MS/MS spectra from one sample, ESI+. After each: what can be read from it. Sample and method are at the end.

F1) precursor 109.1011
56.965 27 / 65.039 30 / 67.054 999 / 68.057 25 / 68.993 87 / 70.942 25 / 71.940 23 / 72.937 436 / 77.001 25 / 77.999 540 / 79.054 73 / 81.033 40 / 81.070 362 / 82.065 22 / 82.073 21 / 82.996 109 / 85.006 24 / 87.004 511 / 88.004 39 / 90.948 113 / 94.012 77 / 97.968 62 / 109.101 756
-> Best ion formula, uncertain: C8H13+. Possibly formed in the source. Eluted at 8.2 min.

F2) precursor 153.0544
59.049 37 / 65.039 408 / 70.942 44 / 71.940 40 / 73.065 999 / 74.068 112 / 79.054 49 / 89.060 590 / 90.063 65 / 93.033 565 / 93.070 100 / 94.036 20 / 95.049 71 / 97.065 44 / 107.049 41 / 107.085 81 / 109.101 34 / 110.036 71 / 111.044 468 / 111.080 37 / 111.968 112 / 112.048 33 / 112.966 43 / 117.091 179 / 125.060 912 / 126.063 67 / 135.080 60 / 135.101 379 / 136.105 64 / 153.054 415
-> The ion is C8H9O3+. Eluted at 8.2 min.

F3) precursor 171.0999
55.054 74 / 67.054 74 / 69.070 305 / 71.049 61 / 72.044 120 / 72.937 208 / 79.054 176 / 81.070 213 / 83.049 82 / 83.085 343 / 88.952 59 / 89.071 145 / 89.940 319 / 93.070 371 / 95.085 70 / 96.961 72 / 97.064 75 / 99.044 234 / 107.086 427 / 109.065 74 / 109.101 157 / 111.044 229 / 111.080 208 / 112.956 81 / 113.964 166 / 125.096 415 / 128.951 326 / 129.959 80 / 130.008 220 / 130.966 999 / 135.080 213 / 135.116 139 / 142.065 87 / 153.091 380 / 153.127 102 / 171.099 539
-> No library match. No confident formula. By mass alone: 125.096 C8H13O+, 111.080 C7H11O+, 111.044 C6H7O2+, 109.101 C8H13+, 109.065 C7H9O+, 107.086 C8H11+, 95.085 C7H11+, 93.070 C7H9+, 83.085 C6H11+, 81.070 C6H9+, 79.054 C6H7+, 71.049 C4H7O+, 69.070 C5H9+, 67.054 C5H7+, 55.054 C4H7+. Eluted at 8.2 min.

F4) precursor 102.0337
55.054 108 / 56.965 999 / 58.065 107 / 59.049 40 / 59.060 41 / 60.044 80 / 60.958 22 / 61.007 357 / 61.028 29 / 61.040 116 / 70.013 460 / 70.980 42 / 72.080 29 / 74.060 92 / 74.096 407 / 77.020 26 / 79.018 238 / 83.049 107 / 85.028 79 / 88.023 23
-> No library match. No confident formula. Eluted at 8.2 min.

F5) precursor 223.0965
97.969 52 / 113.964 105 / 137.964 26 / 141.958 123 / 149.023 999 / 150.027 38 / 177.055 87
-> [M+H]+ of C12H14O4; probably Diethyl phthalate, CCOC(=O)c1ccccc1C(=O)OCC or a near isomer. Eluted at 8.2 min.
Assigned peaks: 177.055 C10H9O3+ loss of C2H6O | 149.023 C8H5O3+ loss of C4H10O
Possible structures for C12H14O4 [M+H]+ (probability): Diethyl phthalate, CCOC(=O)c1ccccc1C(=O)OCC, p=0.48 | something else, p=0.52

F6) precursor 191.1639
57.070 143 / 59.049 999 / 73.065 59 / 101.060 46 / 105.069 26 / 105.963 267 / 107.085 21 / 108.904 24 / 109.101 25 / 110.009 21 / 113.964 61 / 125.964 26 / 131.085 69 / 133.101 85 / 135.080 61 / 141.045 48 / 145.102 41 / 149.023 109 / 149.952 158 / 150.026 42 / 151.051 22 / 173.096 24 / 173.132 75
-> Ion C10H23O3+, likely [M+H]+ of C10H22O3; structure open. Class: Organooxygen compounds. Eluted at 8.3 min.
Assigned peaks: 101.060 C5H9O2+ loss of C5H14O | 73.065 C4H9O+ | 59.049 C3H7O+ | 57.070 C4H9+
Possible structures for C10H22O3 [M+H]+ (probability): 1-(1-butoxypropan-2-yloxy)propan-2-ol, CCCCOCC(C)OCC(C)O, p=0.20 | 2-(2-butoxypropoxy)propan-1-ol, CCCCOC(C)COC(C)CO, p=0.04 | something else, p=0.76

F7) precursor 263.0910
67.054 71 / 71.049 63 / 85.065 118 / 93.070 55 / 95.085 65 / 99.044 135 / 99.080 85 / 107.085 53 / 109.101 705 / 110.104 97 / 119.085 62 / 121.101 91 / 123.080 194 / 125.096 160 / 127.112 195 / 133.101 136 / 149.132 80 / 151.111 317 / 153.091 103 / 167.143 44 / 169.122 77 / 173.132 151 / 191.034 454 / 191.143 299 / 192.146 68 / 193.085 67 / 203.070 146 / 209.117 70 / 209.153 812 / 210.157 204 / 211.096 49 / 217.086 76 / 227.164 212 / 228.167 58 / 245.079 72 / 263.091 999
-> Ion C14H15O5+, likely [M+H]+ of C14H14O5; structure open. Eluted at 8.3 min.

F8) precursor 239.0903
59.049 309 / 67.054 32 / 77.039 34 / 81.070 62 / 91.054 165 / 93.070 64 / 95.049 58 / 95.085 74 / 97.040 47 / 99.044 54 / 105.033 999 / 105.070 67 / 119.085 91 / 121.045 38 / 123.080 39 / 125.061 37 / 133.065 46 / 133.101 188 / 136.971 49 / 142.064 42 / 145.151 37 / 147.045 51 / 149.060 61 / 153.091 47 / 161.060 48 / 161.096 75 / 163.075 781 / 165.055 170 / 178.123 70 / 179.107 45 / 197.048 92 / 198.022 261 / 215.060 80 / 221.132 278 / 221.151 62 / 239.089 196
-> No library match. Candidate ion formulas, none certain: C12H15O5+ (score 0.21, explains 70%). By mass alone: 133.101 C10H13+, 119.085 C9H11+, 105.070 C8H9+, 95.085 C7H11+, 95.049 C6H7O+, 93.070 C7H9+, 91.054 C7H7+, 81.070 C6H9+, 59.049 C3H7O+. Eluted at 8.3 min.

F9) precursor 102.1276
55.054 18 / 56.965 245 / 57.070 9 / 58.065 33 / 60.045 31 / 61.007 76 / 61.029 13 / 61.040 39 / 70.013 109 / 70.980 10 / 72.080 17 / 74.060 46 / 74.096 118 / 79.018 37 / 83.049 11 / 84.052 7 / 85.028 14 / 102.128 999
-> Ion C6H16N+, likely [M+H]+ of C6H15N; structure open. Eluted at 8.4 min.

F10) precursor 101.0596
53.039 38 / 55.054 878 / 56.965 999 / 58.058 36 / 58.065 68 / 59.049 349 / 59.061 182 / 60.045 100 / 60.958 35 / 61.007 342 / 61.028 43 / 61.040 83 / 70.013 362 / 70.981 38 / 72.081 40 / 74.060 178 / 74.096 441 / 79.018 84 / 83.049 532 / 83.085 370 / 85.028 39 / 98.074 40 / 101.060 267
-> Ion C5H9O2+, likely [M+H]+ of C5H8O2; structure open. Eluted at 8.4 min.

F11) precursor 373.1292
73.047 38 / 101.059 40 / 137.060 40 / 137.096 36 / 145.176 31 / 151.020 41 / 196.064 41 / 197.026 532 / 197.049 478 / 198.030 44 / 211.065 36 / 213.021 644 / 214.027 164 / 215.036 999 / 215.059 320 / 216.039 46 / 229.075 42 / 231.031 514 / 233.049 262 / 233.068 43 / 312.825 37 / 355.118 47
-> Best ion formula, uncertain: C21H22KN2O2+. Another ion of the same compound would help confirm this. Eluted at 8.4 min.

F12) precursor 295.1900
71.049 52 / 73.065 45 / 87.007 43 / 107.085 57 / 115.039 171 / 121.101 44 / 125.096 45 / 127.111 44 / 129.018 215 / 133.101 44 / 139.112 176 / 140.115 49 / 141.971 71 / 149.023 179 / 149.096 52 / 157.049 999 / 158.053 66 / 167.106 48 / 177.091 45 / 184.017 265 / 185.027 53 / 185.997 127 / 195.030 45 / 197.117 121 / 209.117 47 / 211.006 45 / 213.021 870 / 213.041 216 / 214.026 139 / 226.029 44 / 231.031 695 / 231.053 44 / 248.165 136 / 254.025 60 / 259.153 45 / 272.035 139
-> Best ion formula, uncertain: C17H27O4+. Some main peaks are unassigned, so the spectrum may be mixed. Eluted at 8.4 min.

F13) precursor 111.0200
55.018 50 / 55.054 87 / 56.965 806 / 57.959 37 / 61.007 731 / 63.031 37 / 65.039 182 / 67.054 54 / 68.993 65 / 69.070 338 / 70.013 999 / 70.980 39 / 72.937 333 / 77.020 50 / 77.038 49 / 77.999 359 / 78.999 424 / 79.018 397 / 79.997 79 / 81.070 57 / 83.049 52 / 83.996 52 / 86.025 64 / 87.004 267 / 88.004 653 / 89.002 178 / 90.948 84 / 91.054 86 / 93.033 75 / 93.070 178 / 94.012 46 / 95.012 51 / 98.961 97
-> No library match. No confident formula. By mass alone: 55.018 C3H3O+. Eluted at 8.4 min.

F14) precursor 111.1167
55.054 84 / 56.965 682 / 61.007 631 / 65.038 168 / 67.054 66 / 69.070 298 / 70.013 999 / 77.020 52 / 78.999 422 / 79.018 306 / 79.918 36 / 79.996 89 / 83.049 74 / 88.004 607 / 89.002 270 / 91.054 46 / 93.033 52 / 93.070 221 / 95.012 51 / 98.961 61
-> Best ion formula, uncertain: C8H15+. Possibly formed in the source. Some main peaks are unassigned, so the spectrum may be mixed. Eluted at 8.4 min.

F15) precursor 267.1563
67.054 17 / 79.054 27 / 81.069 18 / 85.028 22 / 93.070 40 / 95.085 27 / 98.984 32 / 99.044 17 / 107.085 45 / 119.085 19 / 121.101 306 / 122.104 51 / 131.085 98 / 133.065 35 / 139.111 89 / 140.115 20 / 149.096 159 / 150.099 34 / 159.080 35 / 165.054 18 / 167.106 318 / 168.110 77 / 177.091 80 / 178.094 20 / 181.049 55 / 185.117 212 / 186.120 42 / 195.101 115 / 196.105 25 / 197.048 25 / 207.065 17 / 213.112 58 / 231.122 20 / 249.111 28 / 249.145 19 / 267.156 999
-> Ion C13H24NaO4+, likely [M+Na]+ of C13H24O4; structure open. Another ion of the same compound would help confirm this. Eluted at 8.4 min.
Assigned peaks: 267.156 C13H24NaO4+ precursor | 249.145 C13H22NaO3+ loss of H2O | 185.117 C10H17O3+ loss of C3H7NaO | 167.106 C10H15O2+ | 149.096 C10H13O+ | 139.111 C9H15O+ | 133.065 C9H9O+ | 131.085 C10H11+ | 121.101 C9H13+ | 119.085 C9H11+ | 107.085 C8H11+ | 99.044 C5H7O2+ | 95.085 C7H11+ | 93.070 C7H9+ | 85.028 C4H5O2+ | 81.069 C6H9+ | 79.054 C6H7+ | 67.054 C5H7+

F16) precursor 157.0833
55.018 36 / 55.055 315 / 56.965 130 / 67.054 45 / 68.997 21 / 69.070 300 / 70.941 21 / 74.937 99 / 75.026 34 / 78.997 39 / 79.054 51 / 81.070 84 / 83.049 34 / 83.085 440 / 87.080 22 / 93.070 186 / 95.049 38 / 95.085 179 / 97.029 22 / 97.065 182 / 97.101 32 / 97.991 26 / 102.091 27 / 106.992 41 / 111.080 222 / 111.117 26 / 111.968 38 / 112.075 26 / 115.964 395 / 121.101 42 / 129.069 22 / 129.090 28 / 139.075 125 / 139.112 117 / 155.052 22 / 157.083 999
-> Best ion formula, uncertain: C6H14NaO3+. This spectrum alone may not be enough to confirm it. Eluted at 8.4 min.

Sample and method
Organisms in the study include: Bacteria, Fungi
Mass spectrometer: Q Exactive Plus
This injection: method: reverse phase LC-MS/MS, Q Exactive Plus; material: wood shavings extract; extract: 50% methanol soak
Project: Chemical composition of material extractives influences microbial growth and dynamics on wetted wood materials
